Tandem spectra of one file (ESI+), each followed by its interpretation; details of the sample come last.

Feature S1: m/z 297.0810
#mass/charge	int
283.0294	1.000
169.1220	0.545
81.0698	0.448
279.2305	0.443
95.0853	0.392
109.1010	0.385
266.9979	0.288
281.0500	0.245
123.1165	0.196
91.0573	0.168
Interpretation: Low-mass fragments fit 95.0853 C7H11+, 81.0698 C6H9+. Retention 5.5 min.

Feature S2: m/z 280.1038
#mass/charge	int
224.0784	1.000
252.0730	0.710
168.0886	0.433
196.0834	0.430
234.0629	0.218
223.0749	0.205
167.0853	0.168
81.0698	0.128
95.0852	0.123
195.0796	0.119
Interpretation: Precursor loses C2H4 to 252.0730, C2H6O to 234.0629. Best ion formula, uncertain: C18H15O3+. What was isolated is the M+1 isotope of that ion. Retention 5.1 min.

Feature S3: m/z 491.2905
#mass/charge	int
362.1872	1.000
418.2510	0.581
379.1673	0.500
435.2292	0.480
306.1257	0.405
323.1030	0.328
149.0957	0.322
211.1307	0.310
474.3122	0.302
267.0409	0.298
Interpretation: Precursor loses C4H8 to 435.2292. Low-mass fragments fit 149.0957 C10H13O+. Retention 6.8 min.

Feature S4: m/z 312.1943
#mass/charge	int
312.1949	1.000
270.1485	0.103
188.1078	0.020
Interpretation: Precursor loses C3H6 to 270.1485. Likely formula C20H25NO2 ([M+H]+, ion C20H26NO2+). This scan alone may not settle the call. Estimated probability 0.78. Retention 6.4 min.

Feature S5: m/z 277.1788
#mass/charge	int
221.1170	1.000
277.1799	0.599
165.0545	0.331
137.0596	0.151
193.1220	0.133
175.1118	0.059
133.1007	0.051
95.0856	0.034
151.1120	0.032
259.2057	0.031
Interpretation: Precursor loses C4H8 to 221.1170. Likely formula C17H24O3 ([M+H]+, ion C17H25O3+). Estimated probability 0.79. Retention 5.0 min.

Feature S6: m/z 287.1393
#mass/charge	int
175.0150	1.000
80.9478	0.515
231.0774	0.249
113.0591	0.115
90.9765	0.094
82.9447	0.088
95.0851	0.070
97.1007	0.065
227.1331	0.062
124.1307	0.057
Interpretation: Precursor loses C4H8 to 231.0774. Low-mass fragments fit 97.1007 C7H13+, 95.0851 C7H11+. Retention 6.1 min.

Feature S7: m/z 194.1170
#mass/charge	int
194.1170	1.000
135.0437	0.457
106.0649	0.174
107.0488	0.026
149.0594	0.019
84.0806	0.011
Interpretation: Precursor loses C3H9N to 135.0437. Tentatively 2-phenyl-2-(propylamino)acetic acid, CCCNC(C(=O)O)c1ccccc1 (C11H15NO2, [M+H]+). Estimated probability 0.57. Retention 6.9 min.
Candidates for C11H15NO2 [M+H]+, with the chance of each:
2-phenyl-2-(propylamino)acetic acid, CCCNC(C(=O)O)c1ccccc1, p=0.57
2-phenyl-2-(propan-2-ylamino)acetic acid, CC(C)NC(C(=O)O)c1ccccc1, p=0.03
not listed, p=0.40

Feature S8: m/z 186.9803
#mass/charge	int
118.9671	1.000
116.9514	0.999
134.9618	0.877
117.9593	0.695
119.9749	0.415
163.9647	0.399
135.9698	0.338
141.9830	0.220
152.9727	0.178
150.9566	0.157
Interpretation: Reads as inorganic or metal-containing ion. Estimated probability 0.80. Retention 8.3 min.

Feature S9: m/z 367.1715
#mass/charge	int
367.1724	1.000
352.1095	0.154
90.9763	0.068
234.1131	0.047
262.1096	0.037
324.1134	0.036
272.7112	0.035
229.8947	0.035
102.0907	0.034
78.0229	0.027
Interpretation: Ion formula C17H28NaO7+; adduct and structure open. This ion alone may not settle the call. Retention 4.1 min.

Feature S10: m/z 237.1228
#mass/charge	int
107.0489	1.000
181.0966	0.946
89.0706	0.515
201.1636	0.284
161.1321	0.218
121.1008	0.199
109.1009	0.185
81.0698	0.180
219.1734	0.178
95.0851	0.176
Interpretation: Likely formula C12H16N2O3 ([M+H]+, ion C12H17N2O3+). Estimated probability 0.86. Retention 4.2 min.
Candidates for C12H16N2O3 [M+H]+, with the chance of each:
CCC(=O)NNC(=O)CCc1ccc(O)cc1 (in silico), p=0.11
not listed, p=0.89

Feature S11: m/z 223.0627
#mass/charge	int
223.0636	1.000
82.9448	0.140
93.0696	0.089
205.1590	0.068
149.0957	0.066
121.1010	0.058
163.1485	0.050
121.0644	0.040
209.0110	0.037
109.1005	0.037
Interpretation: Low-mass fragments fit 121.0644 C8H9O+, 93.0696 C7H9+. Retention 7.1 min.

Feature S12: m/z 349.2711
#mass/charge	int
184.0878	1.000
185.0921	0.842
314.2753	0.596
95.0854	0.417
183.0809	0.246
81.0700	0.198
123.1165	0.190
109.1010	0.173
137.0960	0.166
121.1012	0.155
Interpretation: Low-mass fragments fit 137.0960 C9H13O+, 123.1165 C9H15+, 109.1010 C8H13+, 95.0854 C7H11+, 81.0700 C6H9+. Retention 6.3 min.

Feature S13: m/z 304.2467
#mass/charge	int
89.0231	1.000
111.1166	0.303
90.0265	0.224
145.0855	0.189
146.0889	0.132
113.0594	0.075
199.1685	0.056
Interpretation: Low-mass fragments fit 145.0855 C7H13O3+, 111.1166 C8H15+, 89.0231 C3H5O3+. Formula candidates: C16H34NO4+ 0.58. Retention 5.9 min.

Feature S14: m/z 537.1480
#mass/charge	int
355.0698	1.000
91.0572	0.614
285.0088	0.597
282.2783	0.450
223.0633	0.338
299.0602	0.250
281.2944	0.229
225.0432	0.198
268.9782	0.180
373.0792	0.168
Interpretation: Reads as siloxane background ion. Estimated probability 0.95. Retention 6.7 min.

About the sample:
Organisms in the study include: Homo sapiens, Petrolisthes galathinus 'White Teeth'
Acquired on: Q Exactive
Method: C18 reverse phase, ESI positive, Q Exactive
Extract: methanol-water (1:1)
Data set: phase2 1000 teeth
Accession: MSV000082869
